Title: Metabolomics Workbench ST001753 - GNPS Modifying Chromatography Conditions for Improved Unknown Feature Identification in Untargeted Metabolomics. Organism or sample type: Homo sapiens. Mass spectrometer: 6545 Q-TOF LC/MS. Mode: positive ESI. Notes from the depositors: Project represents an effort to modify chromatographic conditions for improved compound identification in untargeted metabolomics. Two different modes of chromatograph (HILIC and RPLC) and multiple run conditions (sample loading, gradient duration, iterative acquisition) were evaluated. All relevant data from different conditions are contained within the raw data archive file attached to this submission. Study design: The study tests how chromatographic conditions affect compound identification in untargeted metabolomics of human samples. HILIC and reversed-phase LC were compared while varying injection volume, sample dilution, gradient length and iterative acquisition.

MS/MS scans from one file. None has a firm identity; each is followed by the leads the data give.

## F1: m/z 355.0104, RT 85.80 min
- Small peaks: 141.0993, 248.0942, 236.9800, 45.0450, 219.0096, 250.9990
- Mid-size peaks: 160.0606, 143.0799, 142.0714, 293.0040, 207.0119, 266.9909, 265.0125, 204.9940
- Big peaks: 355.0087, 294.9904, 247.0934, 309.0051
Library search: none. No formula scored well. Neutral losses: CH2O2 to 309.0051, C2H4O2 to 294.9904.

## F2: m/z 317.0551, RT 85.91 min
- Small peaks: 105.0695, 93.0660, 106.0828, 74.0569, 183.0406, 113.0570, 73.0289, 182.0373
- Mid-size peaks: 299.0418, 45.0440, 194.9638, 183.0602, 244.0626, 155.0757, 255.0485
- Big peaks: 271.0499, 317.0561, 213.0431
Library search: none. Tentative formulas, best first: C10H13N4O6S+ 0.18. Neutral losses: CH2O2 to 271.0499. Small ions: 105.0695 C8H9+, 73.0289 C3H5O2+.

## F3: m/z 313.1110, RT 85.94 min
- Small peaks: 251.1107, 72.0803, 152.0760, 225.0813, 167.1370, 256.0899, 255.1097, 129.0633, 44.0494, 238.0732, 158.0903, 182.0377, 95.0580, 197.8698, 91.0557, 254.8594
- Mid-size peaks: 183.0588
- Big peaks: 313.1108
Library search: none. No formula scored well. Small ions: 72.0803 C4H10N+, 44.0494 C2H6N+.

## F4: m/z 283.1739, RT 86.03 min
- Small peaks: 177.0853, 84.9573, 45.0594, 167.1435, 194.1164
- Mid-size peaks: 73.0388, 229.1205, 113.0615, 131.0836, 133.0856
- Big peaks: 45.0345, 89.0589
Best ion formula, uncertain: C12H27O7+. This spectrum alone may not be enough to confirm it.

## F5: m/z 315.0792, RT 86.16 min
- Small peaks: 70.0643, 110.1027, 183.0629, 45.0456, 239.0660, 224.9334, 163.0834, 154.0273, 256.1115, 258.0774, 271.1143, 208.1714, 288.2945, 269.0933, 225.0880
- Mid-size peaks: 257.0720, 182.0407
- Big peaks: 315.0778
Composition C10H16N2NaO8+; not identified further.

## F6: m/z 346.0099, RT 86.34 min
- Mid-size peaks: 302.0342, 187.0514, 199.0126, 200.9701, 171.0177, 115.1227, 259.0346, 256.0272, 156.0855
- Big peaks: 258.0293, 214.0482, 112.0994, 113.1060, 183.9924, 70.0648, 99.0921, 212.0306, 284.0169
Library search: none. Tentative formulas, best first: C9H13KN3O7S+ 0.08. Small ions: 115.1227 C6H15N2+, 99.0921 C5H11N2+, 70.0648 C4H8N+. Possible markers: 70.0648 (proline immonium).

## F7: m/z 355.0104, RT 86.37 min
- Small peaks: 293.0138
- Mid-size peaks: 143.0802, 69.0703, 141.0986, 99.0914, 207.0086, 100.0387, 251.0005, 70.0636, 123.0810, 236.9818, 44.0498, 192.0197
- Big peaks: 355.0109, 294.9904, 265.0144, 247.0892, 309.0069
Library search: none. Tentative formulas, best first: C14H16BrN2O2S+ 0.43. Neutral losses: CH2O2 to 309.0069, C2H4O2 to 294.9904. Small ions: 123.0810 C8H11O+, 100.0387 C4H6NO2+, 99.0914 C5H11N2+, 69.0703 C5H9+, 44.0498 C2H6N+.

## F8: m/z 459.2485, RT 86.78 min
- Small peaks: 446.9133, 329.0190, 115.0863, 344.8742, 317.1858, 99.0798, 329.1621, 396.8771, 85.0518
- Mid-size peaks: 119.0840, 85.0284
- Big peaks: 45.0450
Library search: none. No formula scored well. Small ions: 115.0863 C5H11N2O+, 85.0284 C4H5O2+.
